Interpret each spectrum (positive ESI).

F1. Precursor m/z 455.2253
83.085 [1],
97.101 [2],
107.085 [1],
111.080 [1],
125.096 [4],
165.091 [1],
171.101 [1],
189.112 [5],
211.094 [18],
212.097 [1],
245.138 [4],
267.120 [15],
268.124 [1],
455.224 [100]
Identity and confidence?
Ion formula probably C21H36NaO9+. Retention time: 4.8 min.
Annotated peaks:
  83.085 = C6H11+
  97.101 = C7H13+
  107.085 = C8H11+
  125.096 = C8H13O+
  171.101 = C9H15O3+
  189.112 = C9H17O4+
  211.094 = C9H16NaO4+
  245.138 = C12H21O5+
  267.120 = C12H20NaO5+
  455.224 = C21H36NaO9+ precursor

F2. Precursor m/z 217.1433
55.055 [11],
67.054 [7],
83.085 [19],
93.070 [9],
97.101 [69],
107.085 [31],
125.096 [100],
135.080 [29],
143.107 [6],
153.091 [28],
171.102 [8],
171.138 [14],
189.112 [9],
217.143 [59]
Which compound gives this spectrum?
[M+H]+ of C11H20O4; best candidate, uncertain: azelaic acid monoethyl ester, CCOC(=O)CCCCCCCC(=O)O. Retention time: 4.8 min.
Possible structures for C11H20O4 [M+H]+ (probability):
  0.55 azelaic acid monoethyl ester, CCOC(=O)CCCCCCCC(=O)O
  0.03 Undecanedioic acid, O=C(O)CCCCCCCCCC(=O)O
  0.42 something else
Annotated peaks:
  55.055 = C4H7+
  67.054 = C5H7+
  83.085 = C6H11+
  93.070 = C7H9+
  97.101 = C7H13+
  107.085 = C8H11+
  125.096 = C8H13O+
  135.080 = C9H11O+
  143.107 = C8H15O2+
  153.091 = C9H13O2+
  171.102 = C9H15O3+
  171.138 = C10H19O2+
  189.112 = C9H17O4+
  217.143 = C11H21O4+ precursor

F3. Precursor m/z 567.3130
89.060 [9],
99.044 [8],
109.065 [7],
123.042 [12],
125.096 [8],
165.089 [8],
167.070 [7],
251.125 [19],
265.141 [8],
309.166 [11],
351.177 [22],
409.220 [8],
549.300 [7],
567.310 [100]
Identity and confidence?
Low-mass fragments fit 125.096 C8H13O+, 109.065 C7H9O+, 99.044 C5H7O2+, 89.060 C4H9O2+. Retention time: 4.8 min.

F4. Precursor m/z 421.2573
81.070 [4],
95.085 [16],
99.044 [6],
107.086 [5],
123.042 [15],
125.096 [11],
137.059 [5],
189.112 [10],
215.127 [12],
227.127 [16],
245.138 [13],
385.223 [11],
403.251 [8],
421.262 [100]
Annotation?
Low-mass fragments fit 125.096 C8H13O+, 107.086 C8H11+, 99.044 C5H7O2+, 95.085 C7H11+, 81.070 C6H9+. Retention time: 4.8 min.

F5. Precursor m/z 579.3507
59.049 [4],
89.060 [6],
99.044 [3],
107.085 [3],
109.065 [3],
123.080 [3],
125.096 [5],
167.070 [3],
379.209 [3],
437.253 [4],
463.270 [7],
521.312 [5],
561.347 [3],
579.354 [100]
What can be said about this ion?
Tentative formulas, best first: C32H51O9+ (90% of fragment height); C30H52NaO9+ (87% of fragment height). Low-mass fragments fit 125.096 C8H13O+, 123.080 C8H11O+, 109.065 C7H9O+, 107.085 C8H11+, 99.044 C5H7O2+, 89.060 C4H9O2+, 59.049 C3H7O+. Retention time: 4.8 min.

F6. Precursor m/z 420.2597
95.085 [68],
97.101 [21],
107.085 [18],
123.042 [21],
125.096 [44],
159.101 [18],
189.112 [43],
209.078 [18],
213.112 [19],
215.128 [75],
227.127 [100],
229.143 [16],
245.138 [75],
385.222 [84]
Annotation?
Ion formula probably C20H38NO8+. Retention time: 4.8 min.
Annotated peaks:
  95.085 = C7H11+
  97.101 = C7H13+
  107.085 = C8H11+
  125.096 = C8H13O+
  159.101 = C8H15O3+
  189.112 = C9H17O4+
  213.112 = C11H17O4+
  215.128 = C11H19O4+
  227.127 = C12H19O4+
  229.143 = C12H21O4+
  245.138 = C12H21O5+
  385.222 = C20H33O7+

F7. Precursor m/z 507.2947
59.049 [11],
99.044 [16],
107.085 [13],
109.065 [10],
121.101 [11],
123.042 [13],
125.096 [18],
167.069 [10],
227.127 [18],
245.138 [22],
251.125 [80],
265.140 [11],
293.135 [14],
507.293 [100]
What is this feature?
Low-mass fragments fit 125.096 C8H13O+, 121.101 C9H13+, 109.065 C7H9O+, 107.085 C8H11+, 99.044 C5H7O2+, 59.049 C3H7O+. Retention time: 4.8 min.

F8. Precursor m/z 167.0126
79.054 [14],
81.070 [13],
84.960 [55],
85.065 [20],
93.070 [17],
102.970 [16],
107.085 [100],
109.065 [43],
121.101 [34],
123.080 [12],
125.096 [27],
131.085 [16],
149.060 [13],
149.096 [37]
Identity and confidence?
Reads as inorganic or metal-containing ion. A better scan would help confirm this. Retention time: 4.8 min.

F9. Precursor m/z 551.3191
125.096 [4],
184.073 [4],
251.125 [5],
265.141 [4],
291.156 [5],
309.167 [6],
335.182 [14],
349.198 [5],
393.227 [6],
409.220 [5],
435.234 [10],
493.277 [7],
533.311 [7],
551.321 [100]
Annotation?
Ion formula probably C28H48NaO9+. Retention time: 4.8 min.
Annotated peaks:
  125.096 = C8H13O+
  184.073 = C9H12O4+•
  251.125 = C12H20NaO4+
  265.141 = C13H22NaO4+
  291.156 = C15H24NaO4+
  309.167 = C15H26NaO5+
  335.182 = C17H28NaO5+
  349.198 = C18H30NaO5+
  393.227 = C22H33O6+
  409.220 = C20H34NaO7+
  435.234 = C22H36NaO7+
  493.277 = C25H42NaO8+
  551.321 = C28H48NaO9+ precursor

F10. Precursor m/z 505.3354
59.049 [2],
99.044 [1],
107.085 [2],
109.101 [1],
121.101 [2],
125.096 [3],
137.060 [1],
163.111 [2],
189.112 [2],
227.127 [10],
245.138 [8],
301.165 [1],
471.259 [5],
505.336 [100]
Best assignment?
[M+Na]+ of C24H50O9; best candidate, uncertain: PPG (8), CC(O)COC(C)COC(C)COC(C)COC(C)COC(C)COC(C)COC(C)CO. This ion alone may not settle the call. Retention time: 4.8 min.
Annotated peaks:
  59.049 = C3H7O+
  99.044 = C5H7O2+
  107.085 = C8H11+
  109.101 = C8H13+
  121.101 = C9H13+
  125.096 = C8H13O+
  137.060 = C8H9O2+
  163.111 = C11H15O+
  189.112 = C9H17O4+
  227.127 = C12H19O4+
  245.138 = C12H21O5+
  505.336 = C24H50NaO9+ precursor

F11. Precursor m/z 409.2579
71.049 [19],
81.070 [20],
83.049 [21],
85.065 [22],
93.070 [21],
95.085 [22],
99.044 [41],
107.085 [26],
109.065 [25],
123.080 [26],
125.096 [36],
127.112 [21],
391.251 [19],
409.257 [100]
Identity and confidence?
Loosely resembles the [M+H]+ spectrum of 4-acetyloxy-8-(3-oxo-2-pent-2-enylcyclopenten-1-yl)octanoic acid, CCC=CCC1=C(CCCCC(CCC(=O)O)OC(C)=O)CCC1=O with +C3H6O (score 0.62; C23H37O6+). Tentative formulas, best first: C23H37O6+ (95% of fragment height). Under C23H37O6+: main product ions: 127.112 C8H15O+, 125.096 C8H13O+, 123.080 C8H11O+, 109.065 C7H9O+, 107.085 C8H11+, 99.044 C5H7O2+, 95.085 C7H11+, 93.070 C7H9+, 85.065 C5H9O+, 83.049 C5H7O+, 81.070 C6H9+, 71.049 C4H7O+. Retention time: 4.9 min.

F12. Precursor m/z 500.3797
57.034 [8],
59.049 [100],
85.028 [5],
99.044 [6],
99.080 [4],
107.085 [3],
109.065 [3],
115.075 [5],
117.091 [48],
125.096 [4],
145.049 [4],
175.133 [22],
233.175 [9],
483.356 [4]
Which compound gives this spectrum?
[M+NH4]+ of C24H50O9; best candidate, uncertain: PPG (8), CC(O)COC(C)COC(C)COC(C)COC(C)COC(C)COC(C)COC(C)CO. Retention time: 4.9 min.
Possible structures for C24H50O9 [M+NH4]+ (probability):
  0.58 PPG (8), CC(O)COC(C)COC(C)COC(C)COC(C)COC(C)COC(C)COC(C)CO
  0.08 CC(O)COC(C)COC(C)COC(C)COCC(C)OCC(C)OCC(C)OCC(C)O
  0.34 something else
Annotated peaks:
  57.034 = C3H5O+
  59.049 = C3H7O+
  85.028 = C4H5O2+
  99.044 = C5H7O2+
  115.075 = C6H11O2+
  117.091 = C6H13O2+
  125.096 = C8H13O+
  175.133 = C9H19O3+
  233.175 = C12H25O4+

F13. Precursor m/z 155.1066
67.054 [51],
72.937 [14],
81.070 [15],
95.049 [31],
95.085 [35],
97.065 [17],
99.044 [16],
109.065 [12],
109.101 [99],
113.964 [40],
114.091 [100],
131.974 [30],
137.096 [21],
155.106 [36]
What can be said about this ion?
C9H15O2+; most likely C9H14O2 as [M+H]+. No structure assigned. Retention time: 4.9 min.
Possible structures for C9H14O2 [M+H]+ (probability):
  0.07 5-pent-1-enyloxolan-2-one, CCCC=CC1CCC(=O)O1
  0.93 something else
Annotated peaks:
  67.054 = C5H7+
  81.070 = C6H9+
  95.049 = C6H7O+
  95.085 = C7H11+
  97.065 = C6H9O+
  99.044 = C5H7O2+
  109.065 = C7H9O+
  109.101 = C8H13+
  137.096 = C9H13O+
  155.106 = C9H15O2+ precursor

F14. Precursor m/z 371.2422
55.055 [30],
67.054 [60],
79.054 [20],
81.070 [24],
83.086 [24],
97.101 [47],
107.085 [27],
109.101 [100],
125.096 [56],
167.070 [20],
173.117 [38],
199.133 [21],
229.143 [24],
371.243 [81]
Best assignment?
Ion formula C20H35O6+; adduct and structure open. A better scan would help confirm this. Retention time: 4.9 min.
Annotated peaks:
  55.055 = C4H7+
  67.054 = C5H7+
  79.054 = C6H7+
  81.070 = C6H9+
  83.086 = C6H11+
  97.101 = C7H13+
  107.085 = C8H11+
  109.101 = C8H13+
  125.096 = C8H13O+
  167.070 = C9H11O3+
  173.117 = C9H17O3+
  199.133 = C11H19O3+
  229.143 = C12H21O4+
  371.243 = C20H35O6+ precursor

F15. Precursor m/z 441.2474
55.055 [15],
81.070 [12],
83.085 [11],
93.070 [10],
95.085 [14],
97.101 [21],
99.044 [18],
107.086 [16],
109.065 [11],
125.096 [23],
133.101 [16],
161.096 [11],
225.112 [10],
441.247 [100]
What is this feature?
Ion formula probably C21H38NaO8+. This ion alone may not settle the call. Retention time: 4.9 min.
Annotated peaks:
  55.055 = C4H7+
  81.070 = C6H9+
  83.085 = C6H11+
  93.070 = C7H9+
  95.085 = C7H11+
  97.101 = C7H13+
  99.044 = C5H7O2+
  107.086 = C8H11+
  109.065 = C7H9O+
  125.096 = C8H13O+
  133.101 = C10H13+
  161.096 = C11H13O+
  225.112 = C12H17O4+
  441.247 = C21H38NaO8+ precursor

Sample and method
Source given for the study: built environment
Acquired on: Q Exactive
Study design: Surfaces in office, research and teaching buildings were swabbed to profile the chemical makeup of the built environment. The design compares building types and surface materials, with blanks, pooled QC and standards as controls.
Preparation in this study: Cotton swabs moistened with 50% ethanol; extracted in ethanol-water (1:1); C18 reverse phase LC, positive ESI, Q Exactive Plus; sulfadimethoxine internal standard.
Run details: extract: 50% ethanol; surface location: conference_room_table; method: C18 positive ESI Q Exactive Plus; setting: research building; material: wood surface swab
Project: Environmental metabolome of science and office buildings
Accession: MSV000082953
